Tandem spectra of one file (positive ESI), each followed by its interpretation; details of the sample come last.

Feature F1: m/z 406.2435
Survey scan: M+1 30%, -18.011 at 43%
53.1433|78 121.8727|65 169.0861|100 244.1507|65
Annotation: The ion is C19H36NO8+. This scan alone may not settle the call. Retention 3.2 min. Collision energy 30.

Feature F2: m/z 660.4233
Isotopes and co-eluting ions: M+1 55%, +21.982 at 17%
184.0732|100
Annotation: Tentatively the lipid PS 28:1 (C34H64NO10P, [M+H-H2O]+). This scan alone may not settle the call. Retention 3.2 min. Collision energy 30.
Peaks:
- 184.0732 = C5H15NO4P+

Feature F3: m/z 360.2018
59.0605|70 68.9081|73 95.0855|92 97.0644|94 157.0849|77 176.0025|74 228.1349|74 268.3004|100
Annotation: The ion is C17H30NO7+. Another ion of the same compound would help confirm this. The spectrum may be mixed. Retention 3.2 min. Collision energy 30.
Peaks:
- 157.0849 = C8H13O3+
- 97.0644 = C6H9O+
- 95.0855 = C7H11+

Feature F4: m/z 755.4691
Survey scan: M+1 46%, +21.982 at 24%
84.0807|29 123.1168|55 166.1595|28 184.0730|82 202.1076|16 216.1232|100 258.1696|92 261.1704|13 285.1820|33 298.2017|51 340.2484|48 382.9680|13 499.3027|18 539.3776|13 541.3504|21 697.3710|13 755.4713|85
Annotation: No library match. Formula: undetermined. Fragments with one fitting formula: 123.1168 C9H15+, 84.0807 C5H10N+. Retention 3.2 min. Collision energy 30.

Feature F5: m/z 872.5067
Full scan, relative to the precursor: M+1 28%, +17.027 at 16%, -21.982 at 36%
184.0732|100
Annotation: Best ion formula, uncertain: C46H76NNaO11P+. Another ion of the same compound would help confirm this. Retention 3.2 min. Collision energy 30.

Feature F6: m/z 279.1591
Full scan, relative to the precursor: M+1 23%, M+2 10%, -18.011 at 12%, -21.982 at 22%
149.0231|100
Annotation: Likely formula C16H22O4 ([M+H]+, ion C16H23O4+). Class: Benzene and substituted derivatives. This scan alone may not settle the call. Retention 3.2 min. Collision energy 30.
Possible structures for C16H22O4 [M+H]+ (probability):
- Dibutyl phthalate, CCCCOC(=O)c1ccccc1C(=O)OCCCC: 0.29
- Diisobutyl phthalate, CC(C)COC(=O)c1ccccc1C(=O)OCC(C)C: 0.13
- Octyl hydrogen phthalate, CCCCCCCCOC(=O)c1ccccc1C(=O)O: 0.03
- none of these: 0.55
Peaks:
- 149.0231 = C8H5O3+

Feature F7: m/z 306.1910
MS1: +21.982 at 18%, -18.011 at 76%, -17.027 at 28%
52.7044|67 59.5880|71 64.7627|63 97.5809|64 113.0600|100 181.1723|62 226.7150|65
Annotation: Best ion formula, uncertain: C14H28NO6+. This scan alone may not settle the call. Some main peaks are unassigned, so the spectrum may be mixed. Retention 3.2 min. Collision energy 30.

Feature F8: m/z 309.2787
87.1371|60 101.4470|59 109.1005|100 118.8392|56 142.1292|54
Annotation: Best ion formula, uncertain: C20H37O2+. Some main peaks are unassigned, so the spectrum may be mixed. The spectrum may be mixed. Retention 3.2 min. Collision energy 30.

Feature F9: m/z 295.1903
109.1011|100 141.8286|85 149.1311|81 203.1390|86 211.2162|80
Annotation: Best ion formula, uncertain: C17H27O4+. The spectrum may be mixed. Retention 3.2 min. Collision energy 30.

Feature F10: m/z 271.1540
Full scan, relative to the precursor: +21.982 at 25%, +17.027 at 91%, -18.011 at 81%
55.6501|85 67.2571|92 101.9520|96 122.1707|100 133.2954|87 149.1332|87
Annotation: Best ion formula, uncertain: C14H23O5+. Another ion of the same compound would help confirm this. Some main peaks are unassigned, so the spectrum may be mixed. Retention 3.2 min. Collision energy 30.

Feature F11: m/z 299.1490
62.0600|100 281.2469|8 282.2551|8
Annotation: Best ion formula, uncertain: C15H23O6+. Another ion of the same compound would help confirm this. Some main peaks are unassigned, so the spectrum may be mixed. The spectrum may be mixed. Retention 3.2 min. Collision energy 30.

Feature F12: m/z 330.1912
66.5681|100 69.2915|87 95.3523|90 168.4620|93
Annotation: Best ion formula, uncertain: C16H28NO6+. This scan alone may not settle the call. Some main peaks are unassigned, so the spectrum may be mixed. The spectrum may be mixed. Retention 3.2 min. Collision energy 30.

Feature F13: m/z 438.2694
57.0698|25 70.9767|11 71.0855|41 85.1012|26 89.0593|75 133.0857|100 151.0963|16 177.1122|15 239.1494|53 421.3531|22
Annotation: Best ion formula, uncertain: C20H40NO9+. Another ion of the same compound would help confirm this. The spectrum may be mixed. Retention 3.2 min. Collision energy 30.
Peaks:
- 239.1494 = C10H23O6+
- 177.1122 = C8H17O4+
- 151.0963 = C6H15O4+
- 133.0857 = C6H13O3+
- 89.0593 = C4H9O2+
- 85.1012 = C6H13+
- 71.0855 = C5H11+
- 57.0698 = C4H9+

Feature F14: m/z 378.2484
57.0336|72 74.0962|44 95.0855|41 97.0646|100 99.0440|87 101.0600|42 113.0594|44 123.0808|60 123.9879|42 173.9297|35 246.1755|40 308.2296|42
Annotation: Best ion formula, uncertain: C18H36NO7+. The spectrum may be mixed. Retention 3.2 min. Collision energy 30.
Peaks:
- 123.0808 = C8H11O+
- 113.0594 = C6H9O2+
- 101.0600 = C5H9O2+
- 99.0440 = C5H7O2+
- 97.0646 = C6H9O+
- 95.0855 = C7H11+
- 57.0336 = C3H5O+

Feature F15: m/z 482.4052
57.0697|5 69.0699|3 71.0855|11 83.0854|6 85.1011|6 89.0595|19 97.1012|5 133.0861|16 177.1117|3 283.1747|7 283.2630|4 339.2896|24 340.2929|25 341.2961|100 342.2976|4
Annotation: Likely formula C25H52O7 ([M+NH4]+, ion C25H56NO7+). Some main peaks are unassigned, so the spectrum may be mixed. The spectrum may be mixed. Retention 3.2 min. Collision energy 30.

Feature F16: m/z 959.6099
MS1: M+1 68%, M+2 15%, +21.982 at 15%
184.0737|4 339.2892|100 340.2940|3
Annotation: Best ion formula, uncertain: C46H93N2O14P2+. Retention 3.2 min. Collision energy 30.
Peaks:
- 339.2892 = C21H39O3+
- 184.0737 = C5H15NO4P+

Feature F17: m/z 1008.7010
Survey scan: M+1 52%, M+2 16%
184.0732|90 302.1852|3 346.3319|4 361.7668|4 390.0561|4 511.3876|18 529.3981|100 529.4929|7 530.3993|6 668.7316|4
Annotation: Best ion formula, uncertain: C48H104N3O14P2+. Another ion of the same compound would help confirm this. Retention 3.2 min. Collision energy 30.
Peaks:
- 184.0732 = C5H15NO4P+

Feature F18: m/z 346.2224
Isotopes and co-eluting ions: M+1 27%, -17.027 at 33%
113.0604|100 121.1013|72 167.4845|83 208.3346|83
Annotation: The ion is C17H32NO6+. This scan alone may not settle the call. Retention 3.2 min. Collision energy 30.
Peaks:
- 121.1013 = C9H13+
- 113.0604 = C6H9O2+

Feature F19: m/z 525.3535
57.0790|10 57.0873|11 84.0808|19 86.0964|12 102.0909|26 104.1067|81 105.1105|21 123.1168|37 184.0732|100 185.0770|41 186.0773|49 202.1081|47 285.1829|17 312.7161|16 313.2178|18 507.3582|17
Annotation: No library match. Formula: undetermined. Fragments with one fitting formula: 123.1168 C9H15+, 104.1067 C5H14NO+, 102.0909 C5H12NO+, 86.0964 C5H12N+, 84.0808 C5H10N+. The spectrum may be mixed. Retention 3.2 min. Collision energy 30.

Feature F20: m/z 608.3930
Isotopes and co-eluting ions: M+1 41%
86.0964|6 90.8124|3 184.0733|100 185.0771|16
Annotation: Tentatively the lipid PC 22:1;O (C30H58NO9P, [M+H]+). This scan alone may not settle the call. Retention 3.2 min. Collision energy 30.
Peaks:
- 184.0733 = C5H15NO4P+
- 86.0964 = C5H12N+

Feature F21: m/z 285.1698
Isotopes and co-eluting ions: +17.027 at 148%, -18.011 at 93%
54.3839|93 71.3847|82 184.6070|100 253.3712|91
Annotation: Best ion formula, uncertain: C15H25O5+. This scan alone may not settle the call. Some main peaks are unassigned, so the spectrum may be mixed. Retention 3.2 min. Collision energy 30.

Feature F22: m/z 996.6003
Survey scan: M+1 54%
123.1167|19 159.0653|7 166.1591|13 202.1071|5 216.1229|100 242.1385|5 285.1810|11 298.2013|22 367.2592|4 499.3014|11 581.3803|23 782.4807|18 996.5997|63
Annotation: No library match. Formula: undetermined. Fragments with one fitting formula: 166.1591 C11H20N+, 159.0653 C7H11O4+, 123.1167 C9H15+. Retention 3.3 min. Collision energy 30.

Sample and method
Mass spectrometer: Thermo Orbitrap ID-X Tribrid
Study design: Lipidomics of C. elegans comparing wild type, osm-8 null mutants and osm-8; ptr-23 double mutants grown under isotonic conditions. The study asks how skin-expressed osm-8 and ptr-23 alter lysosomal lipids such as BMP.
Run type: pooled QC
Method: positive mode lipidomics, C18
Sample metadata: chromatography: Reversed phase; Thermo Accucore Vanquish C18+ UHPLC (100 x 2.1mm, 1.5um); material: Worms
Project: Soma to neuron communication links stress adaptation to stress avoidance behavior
